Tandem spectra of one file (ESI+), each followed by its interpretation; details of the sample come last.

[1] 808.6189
294.317=5.6 = C20H40N+;363.313=5.8;392.293=100.0 = C20H43NO4P+;417.373=54.0 = C28H49O2+;418.331=3.6;420.352=3.0;421.330=3.4;446.356=29.0;667.677=16.6;749.602=13.2;790.670=15.9
Best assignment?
Ion formula probably C47H87NO7P+. Confidence 0.79. Elutes at 3732 s.

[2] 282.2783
95.086=6.2 = C7H11+;97.065=2.7 = C6H9O+;97.101=9.5 = C7H13+;100.076=4.2 = C5H10NO+;107.086=2.1 = C8H11+;109.101=5.1 = C8H13+;111.081=3.5 = C7H11O+;111.117=7.1 = C8H15+;114.092=7.8 = C6H12NO+;121.101=5.1 = C9H13+;123.117=3.7 = C9H15+;125.096=3.8 = C8H13O+;125.133=2.6 = C9H17+;128.107=6.5 = C7H14NO+;135.117=8.9 = C10H15+;137.133=2.5 = C10H17+;139.112=3.7 = C9H15O+;142.123=4.7 = C8H16NO+;149.133=7.9 = C11H17+;151.149=2.2 = C11H19+;153.128=2.9 = C10H17O+;156.139=4.1 = C9H18NO+;163.149=5.6;165.164=2.4 = C12H21+;167.144=2.0 = C11H19O+;170.154=3.5 = C10H20NO+;177.164=4.1;181.159=1.6 = C12H21O+;184.170=2.7 = C11H22NO+ (loss of C7H14);191.180=2.9;198.186=3.2 = C12H24NO+ (loss of C6H12);212.201=2.7 = C13H26NO+ (loss of C5H10);226.217=2.5 = C14H28NO+ (loss of C4H8);247.243=29.4 = C18H31+ (loss of H2O + NH3);265.253=26.1 = C18H33O+ (loss of NH3);282.280=100.0 = precursor
What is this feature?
A weak lead: FA 18:1 amide, C18H35NO, [M+H]+. Confidence 0.61. Elutes at 3733 s.

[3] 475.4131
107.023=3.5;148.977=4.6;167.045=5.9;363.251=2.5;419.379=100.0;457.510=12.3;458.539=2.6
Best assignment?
Ion formula probably C31H55O3+. A better scan would help confirm this. Some main peaks are unassigned, so the spectrum may be mixed. Elutes at 3734 s.

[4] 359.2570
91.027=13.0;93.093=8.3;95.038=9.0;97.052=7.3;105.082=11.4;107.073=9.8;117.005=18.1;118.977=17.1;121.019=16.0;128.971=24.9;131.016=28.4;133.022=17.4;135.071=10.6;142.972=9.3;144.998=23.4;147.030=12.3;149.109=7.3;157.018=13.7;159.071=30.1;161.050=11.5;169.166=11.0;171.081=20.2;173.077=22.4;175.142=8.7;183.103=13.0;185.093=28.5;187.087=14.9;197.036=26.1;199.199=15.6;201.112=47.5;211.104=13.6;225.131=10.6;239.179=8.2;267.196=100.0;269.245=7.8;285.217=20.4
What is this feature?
Ion formula probably C23H35O3+. Some main peaks are unassigned, so the spectrum may be mixed. Elutes at 3737 s.

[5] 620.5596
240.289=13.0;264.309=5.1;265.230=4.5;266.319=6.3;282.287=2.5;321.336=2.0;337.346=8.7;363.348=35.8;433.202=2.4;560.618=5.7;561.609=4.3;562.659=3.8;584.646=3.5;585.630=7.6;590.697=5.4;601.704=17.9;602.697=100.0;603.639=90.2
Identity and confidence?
Ion formula probably C39H74NO4+. A better scan would help confirm this. Elutes at 3738 s.

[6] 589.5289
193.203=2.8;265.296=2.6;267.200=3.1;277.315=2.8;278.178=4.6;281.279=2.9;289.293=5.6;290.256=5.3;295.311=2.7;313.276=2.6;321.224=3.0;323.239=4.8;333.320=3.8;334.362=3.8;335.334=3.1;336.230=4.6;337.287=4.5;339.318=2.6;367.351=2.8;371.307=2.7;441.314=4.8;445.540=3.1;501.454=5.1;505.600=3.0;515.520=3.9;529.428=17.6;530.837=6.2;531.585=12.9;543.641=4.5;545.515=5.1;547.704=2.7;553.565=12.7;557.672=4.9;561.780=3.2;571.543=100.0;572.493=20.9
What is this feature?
Ion formula probably C37H69N2O3+. Another ion of the same compound would help confirm this. Elutes at 3740 s.

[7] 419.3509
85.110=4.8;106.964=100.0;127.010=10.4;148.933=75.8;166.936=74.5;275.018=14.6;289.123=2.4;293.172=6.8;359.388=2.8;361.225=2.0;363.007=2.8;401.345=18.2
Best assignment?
The ion is C27H47O3+. A better scan would help confirm this. Some main peaks are unassigned, so the spectrum may be mixed. Elutes at 3740 s.

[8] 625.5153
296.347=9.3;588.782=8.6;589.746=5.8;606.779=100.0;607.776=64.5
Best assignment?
Reads as inorganic or metal-containing ion. Confidence 0.65. Elutes at 3742 s.

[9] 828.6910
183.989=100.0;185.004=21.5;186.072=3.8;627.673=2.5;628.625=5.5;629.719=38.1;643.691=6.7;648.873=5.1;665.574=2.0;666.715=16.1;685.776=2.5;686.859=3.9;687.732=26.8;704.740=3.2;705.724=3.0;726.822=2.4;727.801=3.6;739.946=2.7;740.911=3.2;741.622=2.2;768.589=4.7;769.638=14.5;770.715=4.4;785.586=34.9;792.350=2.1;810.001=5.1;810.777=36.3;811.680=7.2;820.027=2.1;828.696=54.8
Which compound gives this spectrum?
Ion formula probably C48H94NO9+. A better scan would help confirm this. Elutes at 3754 s.

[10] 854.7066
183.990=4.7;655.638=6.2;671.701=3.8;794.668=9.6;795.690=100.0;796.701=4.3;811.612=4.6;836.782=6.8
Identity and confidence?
Ion formula probably C50H96NO9+. Another ion of the same compound would help confirm this. Elutes at 3756 s.

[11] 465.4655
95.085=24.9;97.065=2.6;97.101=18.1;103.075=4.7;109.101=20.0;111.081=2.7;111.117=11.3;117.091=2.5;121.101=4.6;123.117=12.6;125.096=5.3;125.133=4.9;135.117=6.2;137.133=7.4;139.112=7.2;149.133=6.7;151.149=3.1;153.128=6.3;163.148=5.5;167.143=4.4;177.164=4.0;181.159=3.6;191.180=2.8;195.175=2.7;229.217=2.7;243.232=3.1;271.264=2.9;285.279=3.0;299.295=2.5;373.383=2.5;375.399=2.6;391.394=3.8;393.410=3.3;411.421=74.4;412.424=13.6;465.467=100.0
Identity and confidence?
Tentative formulas, best first: C31H61O2+ (94% of fragment height). Under C31H61O2+: fragments: 411.421 C27H55O2+, 393.410 C27H53O+, 391.394 C27H51O+, 285.279 C18H37O2+, 243.232 C15H31O2+, 181.159 C12H21O+, 177.164 C13H21+, 167.143 C11H19O+, 163.148 C12H19+, 153.128 C10H17O+, 151.149 C11H19+, 149.133 C11H17+, 139.112 C9H15O+, 137.133 C10H17+, 135.117 C10H15+, 125.133 C9H17+, 125.096 C8H13O+, 123.117 C9H15+, 121.101 C9H13+, 111.117 C8H15+, 109.101 C8H13+, 103.075 C5H11O2+, 97.101 C7H13+, 95.085 C7H11+. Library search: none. Elutes at 3756 s.

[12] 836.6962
95.085=2.4;146.982=2.6;184.074=4.3;252.269=3.5;264.269=16.8 = C18H34N+;280.300=20.8 = C19H38N+;292.300=100.0 = C20H38N+;293.304=2.6;294.316=2.3;310.311=9.4 = C20H40NO+;658.651=2.6
Identity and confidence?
A weak lead: HexCer 44:3;O2, C50H93NO8, [M+H]+. Confidence 0.64. Elutes at 3756 s.

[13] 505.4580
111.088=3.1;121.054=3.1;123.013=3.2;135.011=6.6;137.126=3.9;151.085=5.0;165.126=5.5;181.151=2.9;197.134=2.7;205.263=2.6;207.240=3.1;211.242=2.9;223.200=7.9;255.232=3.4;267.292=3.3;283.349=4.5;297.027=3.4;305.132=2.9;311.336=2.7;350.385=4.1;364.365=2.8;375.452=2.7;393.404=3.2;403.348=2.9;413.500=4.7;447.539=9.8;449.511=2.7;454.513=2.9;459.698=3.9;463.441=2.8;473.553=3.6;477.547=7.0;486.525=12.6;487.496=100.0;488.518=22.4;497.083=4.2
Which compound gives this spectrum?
Ion formula probably C31H62NaO3+. Another ion of the same compound would help confirm this. Elutes at 3758 s.

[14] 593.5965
309.328=27.7 = C20H41N2+;310.311=100.0 = C20H40NO+;311.315=12.3;327.338=50.6 = C20H43N2O+;328.341=6.2;593.601=2.3 = precursor
Annotation?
[M+H]+ of C38H76N2O2; probably CCCCCCCCCCCCCCCCCC(=O)NCCNC(=O)CCCCCCCCCCCCCCCCC or a near isomer. Likely class: Fatty Acyls. Confidence 0.75. Elutes at 3758 s.
Chance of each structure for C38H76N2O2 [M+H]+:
0.75 CCCCCCCCCCCCCCCCCC(=O)NCCNC(=O)CCCCCCCCCCCCCCCCC
0.25 not listed

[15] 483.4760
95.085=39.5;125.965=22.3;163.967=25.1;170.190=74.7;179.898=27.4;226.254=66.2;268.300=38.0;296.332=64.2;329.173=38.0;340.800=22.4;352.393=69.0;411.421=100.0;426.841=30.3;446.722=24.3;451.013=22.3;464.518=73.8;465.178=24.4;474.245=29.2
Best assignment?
Ion formula probably C31H63O3+. A better scan would help confirm this. Elutes at 3760 s.

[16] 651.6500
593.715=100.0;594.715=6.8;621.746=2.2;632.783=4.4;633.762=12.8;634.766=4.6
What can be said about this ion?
Reads as inorganic or metal-containing ion. Confidence 0.65. Elutes at 3762 s.

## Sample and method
Species: Homo sapiens
MS platform: LTQ Orbitrap Velos
This injection: time: 24 hours; method: lipidomics, positive mode; treatment: MERS-CoV delta35 mutant infection; material: Calu-3 2B4 cells
Title: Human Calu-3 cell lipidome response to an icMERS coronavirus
